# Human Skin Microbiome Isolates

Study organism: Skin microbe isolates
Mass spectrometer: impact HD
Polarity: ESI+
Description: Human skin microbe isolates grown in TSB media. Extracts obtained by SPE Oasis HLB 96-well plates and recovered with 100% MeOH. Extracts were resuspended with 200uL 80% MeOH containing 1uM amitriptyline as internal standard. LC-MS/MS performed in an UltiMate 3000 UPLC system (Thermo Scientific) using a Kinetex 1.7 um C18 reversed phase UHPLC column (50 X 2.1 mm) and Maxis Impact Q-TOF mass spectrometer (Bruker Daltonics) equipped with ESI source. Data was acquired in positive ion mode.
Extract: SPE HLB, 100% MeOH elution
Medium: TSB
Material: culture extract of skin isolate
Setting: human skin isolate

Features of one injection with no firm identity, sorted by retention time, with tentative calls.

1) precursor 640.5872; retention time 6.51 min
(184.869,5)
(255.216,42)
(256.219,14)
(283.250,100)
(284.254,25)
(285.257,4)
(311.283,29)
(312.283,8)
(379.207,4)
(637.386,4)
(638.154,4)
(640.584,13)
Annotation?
Tentative composition C39H78NO5+. Confidence 0.69.

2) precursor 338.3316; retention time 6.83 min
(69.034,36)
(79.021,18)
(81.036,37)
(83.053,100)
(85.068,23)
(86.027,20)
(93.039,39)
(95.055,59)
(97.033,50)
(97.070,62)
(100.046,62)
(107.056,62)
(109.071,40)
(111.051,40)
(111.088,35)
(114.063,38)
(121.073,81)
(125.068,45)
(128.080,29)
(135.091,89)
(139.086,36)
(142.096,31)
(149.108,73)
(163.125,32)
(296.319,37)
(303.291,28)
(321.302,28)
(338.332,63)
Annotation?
No annotation.

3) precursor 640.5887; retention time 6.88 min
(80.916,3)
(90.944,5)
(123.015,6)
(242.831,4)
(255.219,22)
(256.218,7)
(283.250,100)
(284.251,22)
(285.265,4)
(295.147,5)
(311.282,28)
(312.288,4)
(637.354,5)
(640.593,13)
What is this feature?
Tentative composition C39H78NO5+. Confidence 0.69.

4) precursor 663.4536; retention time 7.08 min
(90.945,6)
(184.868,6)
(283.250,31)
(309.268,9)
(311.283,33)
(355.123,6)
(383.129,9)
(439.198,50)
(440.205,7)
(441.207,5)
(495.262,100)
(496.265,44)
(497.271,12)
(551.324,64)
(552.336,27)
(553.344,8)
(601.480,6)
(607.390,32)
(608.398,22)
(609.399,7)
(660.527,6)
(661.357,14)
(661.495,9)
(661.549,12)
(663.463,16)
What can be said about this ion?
Composition C42H64O4P+; not identified further. This scan alone may not settle the call.

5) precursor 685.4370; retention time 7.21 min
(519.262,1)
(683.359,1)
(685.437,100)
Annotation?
Tentative composition C37H67O7P2+. This scan alone may not settle the call. Confidence 0.88.
Annotated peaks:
- 685.437 C37H67O7P2+ precursor
- 519.262 C25H45O7P2+

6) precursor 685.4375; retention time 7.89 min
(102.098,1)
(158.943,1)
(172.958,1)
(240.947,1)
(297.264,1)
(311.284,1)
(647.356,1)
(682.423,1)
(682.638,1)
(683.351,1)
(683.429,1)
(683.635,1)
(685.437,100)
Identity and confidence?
Composition C42H63NaO4P+; not identified further. This ion alone may not settle the call.

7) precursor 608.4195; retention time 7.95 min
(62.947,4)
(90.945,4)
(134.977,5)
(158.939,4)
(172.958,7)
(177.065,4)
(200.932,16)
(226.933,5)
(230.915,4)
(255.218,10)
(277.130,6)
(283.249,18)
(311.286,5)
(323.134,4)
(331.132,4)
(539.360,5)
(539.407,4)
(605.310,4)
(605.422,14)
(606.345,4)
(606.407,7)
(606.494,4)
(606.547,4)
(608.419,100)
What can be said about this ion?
Tentative composition C31H64NO6P2+. This scan alone may not settle the call.

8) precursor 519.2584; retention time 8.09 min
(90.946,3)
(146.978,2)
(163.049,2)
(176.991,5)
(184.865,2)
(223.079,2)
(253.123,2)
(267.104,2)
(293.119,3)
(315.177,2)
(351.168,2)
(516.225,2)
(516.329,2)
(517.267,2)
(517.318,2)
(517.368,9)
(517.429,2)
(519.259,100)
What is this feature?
Tentative composition C27H34F3N4O3+. This scan alone may not settle the call.

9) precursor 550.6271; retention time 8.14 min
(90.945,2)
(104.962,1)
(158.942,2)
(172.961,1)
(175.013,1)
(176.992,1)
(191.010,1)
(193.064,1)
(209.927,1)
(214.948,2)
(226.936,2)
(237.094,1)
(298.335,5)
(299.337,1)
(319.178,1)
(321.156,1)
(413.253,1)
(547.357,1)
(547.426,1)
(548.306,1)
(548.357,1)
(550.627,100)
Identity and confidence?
Likely inorganic or metal-containing ion. This scan alone may not settle the call. Confidence 0.78.

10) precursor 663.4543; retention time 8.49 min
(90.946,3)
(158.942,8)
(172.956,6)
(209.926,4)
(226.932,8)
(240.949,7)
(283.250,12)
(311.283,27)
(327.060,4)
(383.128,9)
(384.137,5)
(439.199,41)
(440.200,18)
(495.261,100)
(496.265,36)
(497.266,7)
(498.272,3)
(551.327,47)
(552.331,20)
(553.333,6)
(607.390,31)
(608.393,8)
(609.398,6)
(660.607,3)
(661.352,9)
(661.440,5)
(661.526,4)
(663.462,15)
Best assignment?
Composition C42H64O4P+; not identified further. This scan alone may not settle the call. Some main peaks are unassigned, so the spectrum may be mixed.

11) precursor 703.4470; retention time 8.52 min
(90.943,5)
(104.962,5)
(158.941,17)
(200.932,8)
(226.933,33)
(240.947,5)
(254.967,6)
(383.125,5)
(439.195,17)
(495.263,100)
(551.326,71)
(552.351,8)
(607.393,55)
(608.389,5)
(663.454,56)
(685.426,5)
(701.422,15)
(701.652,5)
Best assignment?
Tentative composition C42H65NaO5P+. Confidence 0.87.
Annotated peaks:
- 663.454 C42H64O4P+ loss of HNaO
- 607.393 C38H56O4P+ loss of C4H9NaO
- 551.326 C32H49NaO4P+
- 495.263 C28H41NaO4P+

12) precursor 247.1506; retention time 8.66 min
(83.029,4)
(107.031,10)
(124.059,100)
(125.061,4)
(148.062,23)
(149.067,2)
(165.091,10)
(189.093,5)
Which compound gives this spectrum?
Not annotated.

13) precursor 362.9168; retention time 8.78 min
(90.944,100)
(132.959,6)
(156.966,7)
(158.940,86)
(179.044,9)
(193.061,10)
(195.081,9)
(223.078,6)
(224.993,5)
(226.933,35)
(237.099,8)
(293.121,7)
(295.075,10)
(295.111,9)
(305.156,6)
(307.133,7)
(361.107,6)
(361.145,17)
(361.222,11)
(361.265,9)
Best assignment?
Likely inorganic or metal-containing ion. Confidence 0.80.

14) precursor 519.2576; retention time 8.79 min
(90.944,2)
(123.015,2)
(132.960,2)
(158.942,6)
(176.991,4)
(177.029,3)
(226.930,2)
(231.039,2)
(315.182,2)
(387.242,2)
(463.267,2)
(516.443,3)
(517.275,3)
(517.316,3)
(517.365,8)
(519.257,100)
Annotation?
Composition C27H34F3N4O3+; not identified further. This scan alone may not settle the call.

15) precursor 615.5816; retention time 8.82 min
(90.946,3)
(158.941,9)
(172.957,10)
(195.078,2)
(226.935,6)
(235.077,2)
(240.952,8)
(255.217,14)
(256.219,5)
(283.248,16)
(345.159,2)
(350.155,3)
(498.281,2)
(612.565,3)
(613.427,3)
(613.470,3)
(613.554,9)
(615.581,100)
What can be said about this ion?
Likely inorganic or metal-containing ion. Confidence 0.80.

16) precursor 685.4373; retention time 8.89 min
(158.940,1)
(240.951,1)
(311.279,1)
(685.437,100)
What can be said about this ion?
Composition C42H63NaO4P+; not identified further. This ion alone may not settle the call.

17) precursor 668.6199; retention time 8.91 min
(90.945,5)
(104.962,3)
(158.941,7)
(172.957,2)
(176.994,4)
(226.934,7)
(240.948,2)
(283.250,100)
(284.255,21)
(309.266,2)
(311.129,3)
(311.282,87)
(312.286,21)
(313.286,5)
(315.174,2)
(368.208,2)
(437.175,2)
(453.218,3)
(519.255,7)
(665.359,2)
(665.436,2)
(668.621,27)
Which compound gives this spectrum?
Tentative composition C41H82NO5+. The call may need more than this one scan. Confidence 0.73.

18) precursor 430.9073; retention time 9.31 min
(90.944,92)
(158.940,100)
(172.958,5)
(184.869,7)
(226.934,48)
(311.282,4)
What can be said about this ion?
Likely inorganic or metal-containing ion. Confidence 0.80.

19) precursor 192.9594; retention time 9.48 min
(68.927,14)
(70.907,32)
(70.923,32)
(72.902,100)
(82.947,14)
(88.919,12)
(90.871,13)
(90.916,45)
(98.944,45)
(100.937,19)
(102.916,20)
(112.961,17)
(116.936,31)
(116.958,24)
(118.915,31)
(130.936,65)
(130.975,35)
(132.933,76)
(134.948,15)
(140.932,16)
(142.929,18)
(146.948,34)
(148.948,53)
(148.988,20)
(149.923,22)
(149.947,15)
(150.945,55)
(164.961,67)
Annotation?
Likely inorganic or metal-containing ion. Confidence 0.80.
